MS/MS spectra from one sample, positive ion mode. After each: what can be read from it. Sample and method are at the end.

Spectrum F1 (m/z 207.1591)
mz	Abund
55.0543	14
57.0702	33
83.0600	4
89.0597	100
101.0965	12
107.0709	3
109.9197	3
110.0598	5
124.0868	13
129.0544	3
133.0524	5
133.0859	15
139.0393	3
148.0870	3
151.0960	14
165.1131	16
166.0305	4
Fragments with one fitting formula: 165.1131 C8H13N4+, 133.0859 C6H13O3+, 124.0868 C6H10N3+, 101.0965 C6H13O+, 89.0597 C4H9O2+, 57.0702 C4H9+. Commonly read as 133.0859 (polyethylene glycol unit), 89.0597 (polyethylene glycol unit), though other structures fit. No formula scored well. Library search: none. RT 335 s.

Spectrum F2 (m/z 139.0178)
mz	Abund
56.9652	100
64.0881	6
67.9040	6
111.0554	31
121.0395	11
Likely inorganic or metal-containing ion. This scan alone may not settle the call. Confidence 0.78. RT 336 s.

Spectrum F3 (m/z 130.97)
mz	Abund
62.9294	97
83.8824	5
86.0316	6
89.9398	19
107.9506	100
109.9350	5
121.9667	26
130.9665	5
Likely inorganic or metal-containing ion. Confidence 0.80. RT 337 s.

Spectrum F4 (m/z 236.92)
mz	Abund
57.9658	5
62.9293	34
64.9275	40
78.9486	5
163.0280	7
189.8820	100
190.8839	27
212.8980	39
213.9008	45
Likely inorganic or metal-containing ion. Confidence 0.80. RT 338 s.

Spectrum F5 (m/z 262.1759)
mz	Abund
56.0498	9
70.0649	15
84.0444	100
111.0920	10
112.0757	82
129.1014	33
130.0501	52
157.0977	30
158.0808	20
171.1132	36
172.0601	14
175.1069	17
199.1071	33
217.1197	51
Fragments with one fitting formula: 171.1132 C8H15N2O2+, 158.0808 C7H12NO3+, 130.0501 C5H8NO3+, 112.0757 C6H10NO+, 111.0920 C6H11N2+, 84.0444 C4H6NO+, 70.0649 C4H8N+, 56.0498 C3H6N+. Commonly read as 84.0444 (glutamate or glutamine fragment), though other structures fit. No formula scored well. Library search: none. RT 338 s.

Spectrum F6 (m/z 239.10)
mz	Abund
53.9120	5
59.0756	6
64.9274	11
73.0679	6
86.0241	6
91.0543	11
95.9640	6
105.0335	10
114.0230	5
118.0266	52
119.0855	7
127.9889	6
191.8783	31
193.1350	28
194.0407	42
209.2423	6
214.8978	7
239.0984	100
Fragments with one fitting formula: 86.0241 C3H4NO2+. No formula scored well. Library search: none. RT 339 s.

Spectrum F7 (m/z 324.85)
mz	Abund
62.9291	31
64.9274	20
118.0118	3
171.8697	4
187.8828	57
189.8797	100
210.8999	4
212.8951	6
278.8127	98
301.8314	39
Likely inorganic or metal-containing ion. Confidence 0.80. RT 339 s.

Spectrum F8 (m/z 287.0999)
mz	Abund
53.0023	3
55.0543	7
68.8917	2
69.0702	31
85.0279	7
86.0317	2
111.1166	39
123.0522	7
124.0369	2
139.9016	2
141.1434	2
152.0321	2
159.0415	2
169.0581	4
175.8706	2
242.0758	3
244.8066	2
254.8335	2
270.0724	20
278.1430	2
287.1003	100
Fragments with one fitting formula: 69.0702 C5H9+, 55.0543 C4H7+. No formula scored well. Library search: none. RT 340 s.

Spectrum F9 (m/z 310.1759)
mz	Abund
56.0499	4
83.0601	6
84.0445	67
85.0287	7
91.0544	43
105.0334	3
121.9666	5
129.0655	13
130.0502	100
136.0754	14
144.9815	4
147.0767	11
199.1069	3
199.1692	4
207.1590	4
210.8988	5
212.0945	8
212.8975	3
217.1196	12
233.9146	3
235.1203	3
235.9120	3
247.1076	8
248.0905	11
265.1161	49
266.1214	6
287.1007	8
Fragments with one fitting formula: 147.0767 C5H11N2O3+, 136.0754 C8H10NO+, 130.0502 C5H8NO3+, 129.0655 C5H9N2O2+, 91.0544 C7H7+, 85.0287 C4H5O2+, 84.0445 C4H6NO+, 83.0601 C4H7N2+. Commonly read as 91.0544 (benzyl or tropylium), 84.0445 (glutamate or glutamine fragment), though other structures fit. No formula scored well. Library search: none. RT 341 s.

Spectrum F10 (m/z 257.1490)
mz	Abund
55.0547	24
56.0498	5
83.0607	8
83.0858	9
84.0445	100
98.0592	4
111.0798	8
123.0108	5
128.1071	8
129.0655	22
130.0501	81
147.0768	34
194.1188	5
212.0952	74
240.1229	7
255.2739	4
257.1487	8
Fragments with one fitting formula: 147.0768 C5H11N2O3+, 130.0501 C5H8NO3+, 129.0655 C5H9N2O2+, 128.1071 C7H14NO+, 84.0445 C4H6NO+, 83.0858 C6H11+, 83.0607 C4H7N2+, 55.0547 C4H7+. Commonly read as 84.0445 (glutamate or glutamine fragment), though other structures fit. No formula scored well. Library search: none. RT 342 s.

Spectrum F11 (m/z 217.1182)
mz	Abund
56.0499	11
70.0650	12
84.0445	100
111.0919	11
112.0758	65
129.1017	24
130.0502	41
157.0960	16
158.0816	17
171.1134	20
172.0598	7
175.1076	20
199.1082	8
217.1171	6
Fragments with one fitting formula: 158.0816 C7H12NO3+, 130.0502 C5H8NO3+, 112.0758 C6H10NO+, 111.0919 C6H11N2+, 84.0445 C4H6NO+, 70.0650 C4H8N+, 56.0499 C3H6N+. Commonly read as 84.0445 (glutamate or glutamine fragment), though other structures fit. No formula scored well. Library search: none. RT 345 s.

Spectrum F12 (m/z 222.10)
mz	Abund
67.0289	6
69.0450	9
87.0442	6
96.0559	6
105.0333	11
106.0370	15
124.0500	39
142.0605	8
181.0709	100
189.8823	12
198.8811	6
Fragments with one fitting formula: 96.0559 C4H6N3+, 87.0442 C4H7O2+, 69.0450 C3H5N2+, 67.0289 C3H3N2+. No formula scored well. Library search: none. RT 345 s.

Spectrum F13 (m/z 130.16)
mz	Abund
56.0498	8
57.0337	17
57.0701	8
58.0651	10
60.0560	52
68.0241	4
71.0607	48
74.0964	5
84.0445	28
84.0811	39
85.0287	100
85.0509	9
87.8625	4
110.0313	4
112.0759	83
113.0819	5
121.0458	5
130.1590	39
Fragments with one fitting formula: 74.0964 C4H12N+, 58.0651 C3H8N+, 57.0701 C4H9+. No formula scored well. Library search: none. RT 347 s.

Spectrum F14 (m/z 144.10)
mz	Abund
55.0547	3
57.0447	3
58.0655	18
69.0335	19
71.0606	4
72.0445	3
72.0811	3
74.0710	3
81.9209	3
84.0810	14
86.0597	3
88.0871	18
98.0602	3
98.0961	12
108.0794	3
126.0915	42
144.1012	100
Fragments with one fitting formula: 98.0961 C6H12N+, 98.0602 C5H8NO+, 88.0871 C3H10N3+, 86.0597 C4H8NO+, 74.0710 C2H8N3+, 72.0811 C4H10N+, 72.0445 C3H6NO+, 71.0606 C3H7N2+, 69.0335 C4H5O+. No formula scored well. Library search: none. RT 348 s.

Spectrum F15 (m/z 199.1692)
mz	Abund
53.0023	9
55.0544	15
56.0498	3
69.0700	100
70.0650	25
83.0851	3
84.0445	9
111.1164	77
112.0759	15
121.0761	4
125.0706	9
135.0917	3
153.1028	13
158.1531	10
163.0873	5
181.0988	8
Fragments with one fitting formula: 111.1164 C8H15+, 69.0700 C5H9+, 55.0544 C4H7+. No formula scored well. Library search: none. RT 349 s.

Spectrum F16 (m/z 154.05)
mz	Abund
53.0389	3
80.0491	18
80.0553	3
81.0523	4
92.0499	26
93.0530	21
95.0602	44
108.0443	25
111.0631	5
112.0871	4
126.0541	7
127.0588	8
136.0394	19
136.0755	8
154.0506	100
Fragments with one fitting formula: 108.0443 C6H6NO+, 92.0499 C6H6N+, 80.0491 C5H6N+, 53.0389 C4H5+. No formula scored well. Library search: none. RT 350 s.

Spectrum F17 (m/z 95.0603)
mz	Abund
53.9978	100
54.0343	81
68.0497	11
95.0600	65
Fragments with one fitting formula: 68.0497 C4H6N+, 54.0343 C3H4N+. No formula scored well. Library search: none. RT 350 s.

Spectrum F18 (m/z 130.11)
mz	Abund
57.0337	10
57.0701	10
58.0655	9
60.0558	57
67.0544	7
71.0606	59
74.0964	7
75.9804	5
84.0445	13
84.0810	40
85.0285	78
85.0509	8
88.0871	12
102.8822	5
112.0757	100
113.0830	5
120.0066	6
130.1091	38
Fragments with one fitting formula: 88.0871 C3H10N3+, 84.0810 C5H10N+, 74.0964 C4H12N+, 71.0606 C3H7N2+, 58.0655 C3H8N+, 57.0701 C4H9+, 57.0337 C3H5O+. Commonly read as 84.0810 (lysine or pipecolate immonium), though other structures fit. No formula scored well. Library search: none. RT 352 s.

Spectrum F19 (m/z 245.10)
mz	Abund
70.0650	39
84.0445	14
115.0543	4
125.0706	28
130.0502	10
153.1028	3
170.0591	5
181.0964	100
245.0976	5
Fragments with one fitting formula: 125.0706 C6H9N2O+, 84.0445 C4H6NO+, 70.0650 C4H8N+. Commonly read as 70.0650 (proline immonium), though other structures fit. No formula scored well. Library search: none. RT 352 s.

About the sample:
Organism: Homo sapiens
MS platform: Q Exactive
Preparation in this study: Urine (5 uL) extracted in chloroform/methanol/water (1:3:1) at 4 C, centrifuged; pHILIC (ZIC-pHILIC) LC, Q Exactive Orbitrap, positive mode Top5/Top10 MS/MS.
Clinical group: resistant hypertension patients
Material: urine
Smoking: NonSmoker
Method: pHILIC, Q Exactive, positive mode MS/MS
Extract: chloroform/methanol/water (1:3:1)
Study: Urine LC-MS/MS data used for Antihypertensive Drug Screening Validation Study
